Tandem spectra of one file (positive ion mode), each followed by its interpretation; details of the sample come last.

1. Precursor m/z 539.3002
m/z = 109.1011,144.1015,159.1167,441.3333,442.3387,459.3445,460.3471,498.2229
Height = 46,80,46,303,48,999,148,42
ion = C8H13+,-,C12H15+,C27H46NaO3+ (loss of H2O4S),-,C27H48NaO4+ (loss of SO3),-,-
Assignment: Likely formula C27H48O7S ([M+Na]+, ion C27H48NaO7S+). Likely class: Steroids and steroid derivatives. It comes off at 5.2 min.

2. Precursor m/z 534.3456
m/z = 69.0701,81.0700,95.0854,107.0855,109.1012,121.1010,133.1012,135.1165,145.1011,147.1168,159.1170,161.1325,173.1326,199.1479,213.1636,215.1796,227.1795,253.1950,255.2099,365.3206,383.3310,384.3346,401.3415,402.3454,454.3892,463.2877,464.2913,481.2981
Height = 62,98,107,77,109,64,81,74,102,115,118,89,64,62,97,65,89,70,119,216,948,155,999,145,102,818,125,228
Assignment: Likely formula C27H48O7S ([M+NH4]+, ion C27H52NO7S+). It comes off at 5.2 min.

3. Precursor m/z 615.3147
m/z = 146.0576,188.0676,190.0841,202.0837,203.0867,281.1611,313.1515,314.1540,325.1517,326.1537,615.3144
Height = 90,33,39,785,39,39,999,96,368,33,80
ion = C7H9NNaO+,-,-,C10H13NNaO2+,-,-,-,-,-,-,C33H44N4NaO6+ (precursor)
Assignment: [M+Na]+ of C33H44N4O6, probably Urobilinogen, CCC1=C(C)C(Cc2[nH]c(Cc3[nH]c(CC4NC(=O)C(C)=C4CC)c(C)c3CCC(=O)O)c(CCC(=O)O)c2C)NC1=O. It comes off at 5.1 min.
Candidates for C33H44N4O6 [M+Na]+, with the chance of each: Urobilinogen, CCC1=C(C)C(Cc2[nH]c(Cc3[nH]c(CC4NC(=O)C(C)=C4CC)c(C)c3CCC(=O)O)c(CCC(=O)O)c2C)NC1=O, p=0.74; CCC1=C(C)C(Cc2[nH]c(Cc3[nH]c(CC4NC(=O)C(CC)=C4C)c(C)c3CCC(=O)O)c(CCC(=O)O)c2C)NC1=O, p=0.08; other, p=0.18

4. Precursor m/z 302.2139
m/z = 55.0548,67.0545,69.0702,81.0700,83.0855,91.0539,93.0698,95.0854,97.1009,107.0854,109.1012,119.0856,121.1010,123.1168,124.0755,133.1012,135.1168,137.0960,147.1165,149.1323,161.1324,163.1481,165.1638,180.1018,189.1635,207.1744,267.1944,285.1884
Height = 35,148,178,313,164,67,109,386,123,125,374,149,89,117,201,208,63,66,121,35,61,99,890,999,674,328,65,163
ion = -,C5H7+,C5H9+,C6H9+,C6H11+,C7H7+,C7H9+,C7H11+,C7H13+,C8H11+ (loss of C8H21NO2S),C8H13+ (loss of C8H19NO2S),C9H11+ (loss of C7H21NO2S),C9H13+ (loss of C7H19NO2S),C9H15+ (loss of C7H17NO2S),C7H10NO+ (loss of C9H22OS),C10H13+ (loss of C6H19NO2S),C10H15+ (loss of C6H17NO2S),C9H13O+ (loss of C7H19NOS),C11H15+ (loss of C5H17NO2S),-,C12H17+ (loss of C4H15NO2S),C12H19+ (loss of C4H13NO2S),C12H21+ (loss of C4H11NO2S),-,C14H21+ (loss of C2H11NO2S),C14H23O+ (loss of C2H9NOS),-,C16H29O2S+ (loss of NH3)
Assignment: Ion formula probably C16H32NO2S+. A better scan would help confirm this. It comes off at 5.1 min.

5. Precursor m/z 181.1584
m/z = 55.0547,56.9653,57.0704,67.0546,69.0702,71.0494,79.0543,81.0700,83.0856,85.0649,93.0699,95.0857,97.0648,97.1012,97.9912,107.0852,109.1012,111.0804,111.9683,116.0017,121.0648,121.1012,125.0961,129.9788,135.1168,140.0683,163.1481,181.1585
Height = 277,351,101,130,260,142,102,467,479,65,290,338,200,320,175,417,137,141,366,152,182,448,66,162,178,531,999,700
ion = C4H7+ (loss of C8H14O),-,C4H9+ (loss of C8H12O),C5H7+ (loss of C7H14O),C5H9+ (loss of C7H12O),C4H7O+ (loss of C8H14),C6H7+ (loss of C6H14O),C6H9+ (loss of C6H12O),C6H11+ (loss of C6H10O),C5H9O+ (loss of C7H12),C7H9+ (loss of C5H12O),C7H11+ (loss of C5H10O),C6H9O+ (loss of C6H12),C7H13+ (loss of C5H8O),-,C8H11+ (loss of C4H10O),C8H13+ (loss of C4H8O),C7H11O+ (loss of C5H10),-,-,-,C9H13+ (loss of C3H8O),C8H13O+ (loss of C4H8),-,C10H15+ (loss of C2H6O),-,C12H19+ (loss of H2O),C12H21O+ (precursor)
Assignment: [M+H-H2O]+ of C12H22O2; probably 5-Dodecanolide, CCCCCCCC1CCCC(=O)O1 or a near isomer. It comes off at 5.2 min.

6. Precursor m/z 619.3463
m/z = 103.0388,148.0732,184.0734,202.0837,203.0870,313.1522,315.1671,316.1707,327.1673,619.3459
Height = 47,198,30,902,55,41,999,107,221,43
ion = C4H7O3+,C7H11NNaO+,-,C10H13NNaO2+,-,C16H22N2NaO3+,-,-,-,C33H48N4NaO6+ (precursor)
Assignment: [M+Na]+ of C33H48N4O6, probably Stercobilinogen, CCC1C(=O)NC(Cc2[nH]c(Cc3[nH]c(CC4NC(=O)C(C)C4CC)c(C)c3CCC(=O)O)c(CCC(=O)O)c2C)C1C. It comes off at 5.2 min.
Candidates for C33H48N4O6 [M+Na]+, with the chance of each: Stercobilinogen, CCC1C(=O)NC(Cc2[nH]c(Cc3[nH]c(CC4NC(=O)C(C)C4CC)c(C)c3CCC(=O)O)c(CCC(=O)O)c2C)C1C, p=0.77; other, p=0.23

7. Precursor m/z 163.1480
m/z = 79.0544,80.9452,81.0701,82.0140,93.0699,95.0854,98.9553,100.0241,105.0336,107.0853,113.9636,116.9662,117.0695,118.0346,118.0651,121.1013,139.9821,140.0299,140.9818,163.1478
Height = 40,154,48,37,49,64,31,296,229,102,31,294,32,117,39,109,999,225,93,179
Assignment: The ion is C12H19+. A better scan would help confirm this. Some main peaks are unassigned, so the spectrum may be mixed. It comes off at 5.2 min.

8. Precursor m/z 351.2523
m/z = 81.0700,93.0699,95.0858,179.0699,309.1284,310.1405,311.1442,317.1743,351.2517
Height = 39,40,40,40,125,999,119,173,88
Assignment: The ion is C21H35O4+. A better scan would help confirm this. Some main peaks are unassigned, so the spectrum may be mixed. It comes off at 5.3 min.

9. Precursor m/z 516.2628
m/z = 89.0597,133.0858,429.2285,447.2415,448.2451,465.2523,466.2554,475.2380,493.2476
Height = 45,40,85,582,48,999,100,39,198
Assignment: Tentative formulas, best first: C25H42NO8S+, score 0.71. If C25H42NO8S+: peaks explained: 447.2415 C22H39O7S+, 133.0858 C6H13O3+, 89.0597 C4H9O2+. It comes off at 5.3 min.

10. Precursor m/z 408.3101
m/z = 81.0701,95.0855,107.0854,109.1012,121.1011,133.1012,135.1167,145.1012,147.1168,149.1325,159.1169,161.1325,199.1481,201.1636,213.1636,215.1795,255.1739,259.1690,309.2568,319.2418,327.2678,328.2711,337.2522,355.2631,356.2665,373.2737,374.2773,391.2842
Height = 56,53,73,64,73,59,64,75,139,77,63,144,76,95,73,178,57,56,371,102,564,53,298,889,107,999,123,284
ion = C6H9+,C7H11+,C8H11+,C8H13+,C9H13+,C10H13+,C10H15+,C11H13+,C11H15+,C11H17+,C12H15+,C12H17+,C15H19+,C15H21+,C16H21+ (loss of C8H21NO4),C16H23+ (loss of C8H19NO4),-,-,C23H33+ (loss of CH9NO4),C24H31+ (loss of H11NO4),C23H35O+ (loss of CH7NO3),-,C24H33O+ (loss of H9NO3),C24H35O2+ (loss of 2 H2O + NH3),-,C24H37O3+ (loss of H2O + NH3),-,C24H39O4+ (loss of NH3)
Assignment: Tentatively 12-Ketolithocholic acid, CC(CCC(=O)O)C1CCC2C3CCC4CC(O)CCC4(C)C3CC(=O)C12C (C24H38O4, [M+NH4]+). It comes off at 5.3 min.
Candidates for C24H38O4 [M+NH4]+, with the chance of each: 12-Ketolithocholic acid, CC(CCC(=O)O)C1CCC2C3CCC4CC(O)CCC4(C)C3CC(=O)C12C, p=0.57; 7beta-Hydroxy-12-oxo-5beta-cholan-24-oic Acid, CC(CCC(=O)O)C1CCC2C3C(O)CC4CCCCC4(C)C3CC(=O)C12C, p=0.07; 3a,7k-chenodeoxy-cholic-acid, CC(CCC(=O)O)C1CCC2C3C(=O)CC4CC(O)CCC4(C)C3CCC12C, p=0.06; other, p=0.30

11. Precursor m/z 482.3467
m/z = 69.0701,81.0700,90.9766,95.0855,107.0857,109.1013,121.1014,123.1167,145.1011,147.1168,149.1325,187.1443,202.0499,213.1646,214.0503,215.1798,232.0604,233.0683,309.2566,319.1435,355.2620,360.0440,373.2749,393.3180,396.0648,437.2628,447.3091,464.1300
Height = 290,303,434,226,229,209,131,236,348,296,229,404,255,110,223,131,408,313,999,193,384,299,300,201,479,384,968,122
ion = C5H9+,C6H9+,-,C7H11+,C8H11+,C8H13+,C9H13+,C9H15+,C11H13+,C11H15+,C11H17+,-,C11H8NO3+,C16H21+,-,C16H23+,-,-,-,-,C24H35O2+ (loss of C3H13NO4),-,C24H37O3+ (loss of C3H11NO3),-,-,-,C27H43O5+ (loss of H2O + NH3),-
Assignment: The ion is C27H48NO6+. A better scan would help confirm this. It comes off at 5.1 min.

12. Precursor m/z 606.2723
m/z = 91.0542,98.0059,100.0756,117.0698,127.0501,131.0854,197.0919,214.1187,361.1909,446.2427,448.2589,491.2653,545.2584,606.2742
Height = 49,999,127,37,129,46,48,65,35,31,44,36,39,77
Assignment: Low-mass fragments fit 127.0501 C5H7N2O2+, 100.0756 C5H10NO+. It comes off at 5.0 min.

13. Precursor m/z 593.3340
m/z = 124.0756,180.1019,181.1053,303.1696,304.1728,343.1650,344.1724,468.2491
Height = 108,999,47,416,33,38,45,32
ion = C7H10NO+,C10H14NO2+,-,C17H23N2O3+,-,-,-,-
Assignment: [M+H]+ of C33H44N4O6, probably Urobilinogen, CCC1=C(C)C(Cc2[nH]c(Cc3[nH]c(CC4NC(=O)C(C)=C4CC)c(C)c3CCC(=O)O)c(CCC(=O)O)c2C)NC1=O. It comes off at 5.0 min.
Candidates for C33H44N4O6 [M+H]+, with the chance of each: Urobilinogen, CCC1=C(C)C(Cc2[nH]c(Cc3[nH]c(CC4NC(=O)C(C)=C4CC)c(C)c3CCC(=O)O)c(CCC(=O)O)c2C)NC1=O, p=0.70; CCC1=C(C)C(Cc2[nH]c(Cc3[nH]c(CC4NC(=O)C(CC)=C4C)c(C)c3CCC(=O)O)c(CCC(=O)O)c2C)NC1=O, p=0.06; other, p=0.24

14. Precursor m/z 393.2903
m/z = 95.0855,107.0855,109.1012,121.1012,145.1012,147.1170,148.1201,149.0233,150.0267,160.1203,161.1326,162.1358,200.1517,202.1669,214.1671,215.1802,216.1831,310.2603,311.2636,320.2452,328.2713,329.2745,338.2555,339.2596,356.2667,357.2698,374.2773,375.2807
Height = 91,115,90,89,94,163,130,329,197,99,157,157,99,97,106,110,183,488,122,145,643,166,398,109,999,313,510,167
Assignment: Low-mass fragments fit 161.1326 C12H17+, 147.1170 C11H15+, 145.1012 C11H13+, 121.1012 C9H13+, 109.1012 C8H13+, 107.0855 C8H11+, 95.0855 C7H11+. It comes off at 5.3 min.

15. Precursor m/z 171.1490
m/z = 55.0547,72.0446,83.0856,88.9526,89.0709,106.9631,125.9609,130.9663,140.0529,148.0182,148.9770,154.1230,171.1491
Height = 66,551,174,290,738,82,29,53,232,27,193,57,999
ion = C4H7+ (loss of C5H12N2O),C3H6NO+ (loss of C6H13N),C6H11+ (loss of C3H8N2O),-,C3H9N2O+ (loss of C6H10),-,-,-,-,-,-,C9H16NO+ (loss of NH3),C9H19N2O+ (precursor)
Assignment: [M+H]+ of C9H18N2O, probably 3-Cyclohexyl-1,1-dimethylurea, CN(C)C(=O)NC1CCCCC1. It comes off at 5.1 min.
Candidates for C9H18N2O [M+H]+, with the chance of each: 3-Cyclohexyl-1,1-dimethylurea, CN(C)C(=O)NC1CCCCC1, p=0.73; other, p=0.27

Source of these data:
Species: Homo sapiens
Instrument: Q Exactive
Method: C18 RP UHPLC positive, Q Exactive
Treatment: stored dry (no buffer)
Material: stool
Project: Neurogerm Core buffer-stored samples.
